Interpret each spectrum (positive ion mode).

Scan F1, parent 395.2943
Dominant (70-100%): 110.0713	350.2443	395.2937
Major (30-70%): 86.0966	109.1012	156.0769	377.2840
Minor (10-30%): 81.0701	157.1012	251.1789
Losses from the precursor: H2O to 377.2840. Low-mass fragments fit 157.1012 C12H13+, 109.1012 C8H13+, 86.0966 C5H12N+, 81.0701 C6H9+. Elutes at 175 s.

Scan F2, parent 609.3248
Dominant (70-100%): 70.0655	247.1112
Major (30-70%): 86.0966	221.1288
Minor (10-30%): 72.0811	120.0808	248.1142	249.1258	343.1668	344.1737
Tentative composition C33H45N4O7+. Class: Tetrapyrroles and derivatives. A better scan would help confirm this. Estimated probability 0.72. Elutes at 178 s.
Peak formulas, by exact mass: 70.0655 C4H8N+; 72.0811 C4H10N+; 86.0966 C5H12N+; 120.0808 C8H10N+; 221.1288 C12H17N2O2+; 247.1112 C18H15O+; 343.1668 C19H23N2O4+

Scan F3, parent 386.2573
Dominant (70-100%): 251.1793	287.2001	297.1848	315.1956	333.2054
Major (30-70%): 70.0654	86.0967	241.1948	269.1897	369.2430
Low-mass fragments fit 86.0967 C5H12N+, 70.0654 C4H8N+. Elutes at 176 s.

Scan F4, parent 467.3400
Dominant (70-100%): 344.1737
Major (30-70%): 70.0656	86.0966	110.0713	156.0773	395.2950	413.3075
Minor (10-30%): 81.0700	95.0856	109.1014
Losses from the precursor: 3 H2O to 413.3075. Low-mass fragments fit 109.1014 C8H13+, 95.0856 C7H11+, 86.0966 C5H12N+, 81.0700 C6H9+, 70.0656 C4H8N+. Elutes at 186 s.

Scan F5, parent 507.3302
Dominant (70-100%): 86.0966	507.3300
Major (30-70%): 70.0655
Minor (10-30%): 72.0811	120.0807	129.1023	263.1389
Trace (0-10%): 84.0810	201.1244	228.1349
Low-mass fragments fit 120.0807 C8H10N+, 86.0966 C5H12N+, 84.0810 C5H10N+, 72.0811 C4H10N+, 70.0655 C4H8N+. Elutes at 176 s.

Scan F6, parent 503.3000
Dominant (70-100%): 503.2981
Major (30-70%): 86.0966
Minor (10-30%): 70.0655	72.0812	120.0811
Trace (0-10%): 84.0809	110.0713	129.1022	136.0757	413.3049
Low-mass fragments fit 120.0811 C8H10N+, 86.0966 C5H12N+, 84.0809 C5H10N+, 72.0812 C4H10N+, 70.0655 C4H8N+. Elutes at 178 s.

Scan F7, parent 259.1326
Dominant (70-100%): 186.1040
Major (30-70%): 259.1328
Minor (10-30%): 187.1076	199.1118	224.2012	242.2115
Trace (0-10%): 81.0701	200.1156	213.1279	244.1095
C16H19O3+; most likely C16H18O3 as [M+H]+. No structure assigned. Estimated probability 0.76. Elutes at 181 s.
Peak formulas, by exact mass: 186.1040 C13H14O+•; 199.1118 C14H15O+ (C2H4O2 lost); 259.1328 precursor

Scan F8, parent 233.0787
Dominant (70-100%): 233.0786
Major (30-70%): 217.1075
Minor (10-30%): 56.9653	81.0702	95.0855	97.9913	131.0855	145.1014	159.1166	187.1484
Low-mass fragments fit 131.0855 C10H11+, 95.0855 C7H11+, 81.0702 C6H9+. Elutes at 179 s.

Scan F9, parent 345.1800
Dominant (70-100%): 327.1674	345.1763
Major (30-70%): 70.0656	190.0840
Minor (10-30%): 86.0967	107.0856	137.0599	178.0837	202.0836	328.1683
Low-mass fragments fit 107.0856 C8H11+, 86.0967 C5H12N+, 70.0656 C4H8N+. Elutes at 178 s.

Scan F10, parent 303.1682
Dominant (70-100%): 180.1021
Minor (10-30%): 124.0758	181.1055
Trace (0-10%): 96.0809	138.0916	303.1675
Tentative composition C17H23N2O3+. Estimated probability 0.53. Elutes at 182 s.
Peak formulas, by exact mass: 124.0758 C7H10NO+; 180.1021 C10H14NO2+; 303.1675 precursor

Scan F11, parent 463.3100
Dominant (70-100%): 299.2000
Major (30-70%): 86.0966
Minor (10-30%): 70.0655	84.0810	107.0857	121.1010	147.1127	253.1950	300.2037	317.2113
Low-mass fragments fit 147.1127 C6H15N2O2+, 121.1010 C9H13+, 107.0857 C8H11+, 86.0966 C5H12N+, 84.0810 C5H10N+, 70.0655 C4H8N+. Candidate ion formulas, none certain: C25H43N4O2S+, score 0.14. Elutes at 174 s.

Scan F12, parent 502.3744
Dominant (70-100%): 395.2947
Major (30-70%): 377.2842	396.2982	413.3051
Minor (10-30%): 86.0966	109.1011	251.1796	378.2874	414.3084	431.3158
Composition C27H52NO7+; not identified further. Class: Steroids and steroid derivatives. Estimated probability 0.98. Elutes at 176 s.
Peak formulas, by exact mass: 109.1011 C8H13+; 251.1796 C19H23+; 413.3051 C27H41O3+ (H11NO4 lost); 431.3158 C27H43O4+ (H9NO3 lost)

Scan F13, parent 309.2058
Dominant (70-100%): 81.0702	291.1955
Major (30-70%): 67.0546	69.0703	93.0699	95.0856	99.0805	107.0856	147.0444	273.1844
Losses from the precursor: H2O to 291.1955, 2 H2O to 273.1844. Low-mass fragments fit 107.0856 C8H11+, 95.0856 C7H11+, 93.0699 C7H9+, 81.0702 C6H9+, 69.0703 C5H9+, 67.0546 C5H7+. Elutes at 183 s.

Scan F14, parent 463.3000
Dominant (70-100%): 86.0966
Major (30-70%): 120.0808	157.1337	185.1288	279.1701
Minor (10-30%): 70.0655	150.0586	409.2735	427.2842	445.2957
Low-mass fragments fit 120.0808 C8H10N+, 86.0966 C5H12N+, 70.0655 C4H8N+. Elutes at 180 s.

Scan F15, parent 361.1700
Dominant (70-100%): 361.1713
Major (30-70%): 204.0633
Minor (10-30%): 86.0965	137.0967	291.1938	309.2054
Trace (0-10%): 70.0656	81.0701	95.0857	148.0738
Low-mass fragments fit 137.0967 C9H13O+, 95.0857 C7H11+, 86.0965 C5H12N+, 81.0701 C6H9+, 70.0656 C4H8N+. Candidate ion formulas, none certain: C18H25N4O2S+, score 0.12. Elutes at 178 s.

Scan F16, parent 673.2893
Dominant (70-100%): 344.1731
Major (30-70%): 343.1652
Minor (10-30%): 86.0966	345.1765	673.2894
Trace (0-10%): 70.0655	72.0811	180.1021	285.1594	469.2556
Low-mass fragments fit 86.0966 C5H12N+, 70.0655 C4H8N+. Elutes at 175 s.

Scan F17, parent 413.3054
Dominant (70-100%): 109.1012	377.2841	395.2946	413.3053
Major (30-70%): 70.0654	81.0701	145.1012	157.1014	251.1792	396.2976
Losses from the precursor: H2O to 395.2946, 2 H2O to 377.2841. Low-mass fragments fit 157.1014 C12H13+, 145.1012 C11H13+, 109.1012 C8H13+, 81.0701 C6H9+, 70.0654 C4H8N+. Elutes at 175 s.

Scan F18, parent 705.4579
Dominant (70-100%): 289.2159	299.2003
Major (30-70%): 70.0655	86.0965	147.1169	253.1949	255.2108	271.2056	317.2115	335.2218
Low-mass fragments fit 147.1169 C11H15+, 86.0965 C5H12N+, 70.0655 C4H8N+. Elutes at 187 s.

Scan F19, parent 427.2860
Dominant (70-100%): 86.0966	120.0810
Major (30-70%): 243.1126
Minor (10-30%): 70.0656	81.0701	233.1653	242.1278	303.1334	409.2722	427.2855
Low-mass fragments fit 120.0810 C8H10N+, 86.0966 C5H12N+, 81.0701 C6H9+, 70.0656 C4H8N+. Elutes at 181 s.

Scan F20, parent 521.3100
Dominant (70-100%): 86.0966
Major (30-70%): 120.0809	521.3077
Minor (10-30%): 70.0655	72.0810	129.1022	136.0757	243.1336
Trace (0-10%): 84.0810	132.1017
Low-mass fragments fit 120.0809 C8H10N+, 86.0966 C5H12N+, 84.0810 C5H10N+, 72.0810 C4H10N+, 70.0655 C4H8N+. Candidate ion formulas, none certain: C24H45N2O10+, score 0.09. Elutes at 179 s.

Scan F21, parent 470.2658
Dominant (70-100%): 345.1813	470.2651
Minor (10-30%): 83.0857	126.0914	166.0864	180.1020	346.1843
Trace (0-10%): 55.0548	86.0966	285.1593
Low-mass fragments fit 86.0966 C5H12N+, 83.0857 C6H11+, 55.0548 C4H7+. Candidate ion formulas, none certain: C26H36N3O5+, score 0.16. Elutes at 187 s.

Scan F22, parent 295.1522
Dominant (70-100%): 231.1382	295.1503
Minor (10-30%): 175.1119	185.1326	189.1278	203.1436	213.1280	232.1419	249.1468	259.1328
Losses from the precursor: CH2O2 to 249.1468. Candidate ion formulas, none certain: C16H23O5+, score 0.55. The first would be C16H22O5 as [M+H]+. Assuming C16H23O5+: assigned ions: 259.1328 C16H19O3+, 231.1382 C15H19O2+, 213.1280 C15H17O+, 203.1436 C14H19O+, 189.1278 C13H17O+, 185.1326 C14H17+, 175.1119 C12H15O+. Elutes at 184 s.

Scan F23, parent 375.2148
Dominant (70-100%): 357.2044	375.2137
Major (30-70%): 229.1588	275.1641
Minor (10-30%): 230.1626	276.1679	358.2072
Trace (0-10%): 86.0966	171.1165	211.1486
C20H32NaO5+; most likely C20H32O5 as [M+Na]+. No structure assigned. A better scan would help confirm this. Estimated probability 0.80. Elutes at 184 s.
Peak formulas, by exact mass: 171.1165 C13H15+; 229.1588 C16H21O+; 275.1641 C17H23O3+; 357.2044 C20H30NaO4+ (H2O lost); 375.2137 precursor

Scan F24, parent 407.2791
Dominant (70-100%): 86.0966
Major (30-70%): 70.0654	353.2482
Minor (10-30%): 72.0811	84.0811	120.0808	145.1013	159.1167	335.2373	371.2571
Losses from the precursor: 2 H2O to 371.2571, 3 H2O to 353.2482. Low-mass fragments fit 159.1167 C12H15+, 145.1013 C11H13+, 120.0808 C8H10N+, 86.0966 C5H12N+, 84.0811 C5H10N+, 72.0811 C4H10N+, 70.0654 C4H8N+. Elutes at 178 s.

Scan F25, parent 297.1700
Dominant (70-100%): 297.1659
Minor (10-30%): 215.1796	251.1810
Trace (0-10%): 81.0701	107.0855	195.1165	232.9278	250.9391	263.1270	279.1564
Low-mass fragments fit 107.0855 C8H11+, 81.0701 C6H9+. Elutes at 175 s.

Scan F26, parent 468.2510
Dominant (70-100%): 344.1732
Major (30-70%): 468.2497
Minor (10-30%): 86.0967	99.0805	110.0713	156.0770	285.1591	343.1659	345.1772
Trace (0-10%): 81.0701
Low-mass fragments fit 86.0967 C5H12N+, 81.0701 C6H9+. Elutes at 183 s.

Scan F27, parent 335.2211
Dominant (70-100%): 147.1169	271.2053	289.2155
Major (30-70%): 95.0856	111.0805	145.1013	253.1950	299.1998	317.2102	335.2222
Losses from the precursor: H2O to 317.2102, 2 H2O to 299.1998, CH2O2 to 289.2155, CH2O2 + H2O to 271.2053. Low-mass fragments fit 147.1169 C11H15+, 145.1013 C11H13+, 95.0856 C7H11+. Elutes at 184 s.

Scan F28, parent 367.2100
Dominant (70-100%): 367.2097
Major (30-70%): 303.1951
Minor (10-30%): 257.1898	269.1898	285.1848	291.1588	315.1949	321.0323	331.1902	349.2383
Losses from the precursor: 2 H2O to 331.1902, CH2O2 + H2O to 303.1951. Elutes at 187 s.

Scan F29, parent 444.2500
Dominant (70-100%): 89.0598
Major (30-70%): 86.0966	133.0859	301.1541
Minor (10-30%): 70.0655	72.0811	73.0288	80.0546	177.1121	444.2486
Tentative composition C24H34N3O5+. A better scan would help confirm this. Estimated probability 0.85. Elutes at 175 s.
Peak formulas, by exact mass: 70.0655 C4H8N+; 72.0811 C4H10N+; 73.0288 C3H5O2+; 86.0966 C5H12N+; 301.1541 C17H21N2O3+; 444.2486 precursor

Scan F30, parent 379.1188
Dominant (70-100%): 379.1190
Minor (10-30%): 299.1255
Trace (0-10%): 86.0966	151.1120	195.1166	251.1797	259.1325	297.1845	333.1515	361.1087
Losses from the precursor: H2O to 361.1087. Low-mass fragments fit 86.0966 C5H12N+. Elutes at 179 s.

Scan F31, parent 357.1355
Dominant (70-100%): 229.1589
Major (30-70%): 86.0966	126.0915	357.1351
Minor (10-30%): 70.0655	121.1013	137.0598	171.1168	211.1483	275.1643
Low-mass fragments fit 171.1168 C13H15+, 121.1013 C9H13+, 86.0966 C5H12N+, 70.0655 C4H8N+. Elutes at 176 s.

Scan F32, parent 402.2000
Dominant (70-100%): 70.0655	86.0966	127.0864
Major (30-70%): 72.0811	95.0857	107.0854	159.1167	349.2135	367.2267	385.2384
Low-mass fragments fit 159.1167 C12H15+, 107.0854 C8H11+, 95.0857 C7H11+, 86.0966 C5H12N+, 72.0811 C4H10N+, 70.0655 C4H8N+. Elutes at 180 s.

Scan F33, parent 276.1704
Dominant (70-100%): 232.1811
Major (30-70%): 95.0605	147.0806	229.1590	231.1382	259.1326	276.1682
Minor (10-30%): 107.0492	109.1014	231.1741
Losses from the precursor: CO2 to 232.1811. Candidate ion formulas, none certain: C15H22N3O2+, score 0.70. The first would be C15H21N3O2 as [M+H]+. Assuming C15H22N3O2+: fragment formulas: 232.1811 C14H22N3+, 147.0806 C10H11O+, 109.1014 C8H13+, 107.0492 C7H7O+, 95.0605 C5H7N2+. Elutes at 178 s.

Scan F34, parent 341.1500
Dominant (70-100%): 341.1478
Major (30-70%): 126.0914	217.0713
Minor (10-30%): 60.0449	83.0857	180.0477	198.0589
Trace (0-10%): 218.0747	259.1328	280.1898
Low-mass fragments fit 83.0857 C6H11+, 60.0449 C2H6NO+. Elutes at 182 s.

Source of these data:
Species: Rattus norvegicus
Acquired on: Q Exactive
Material: feces
Project: ONR RatStudy
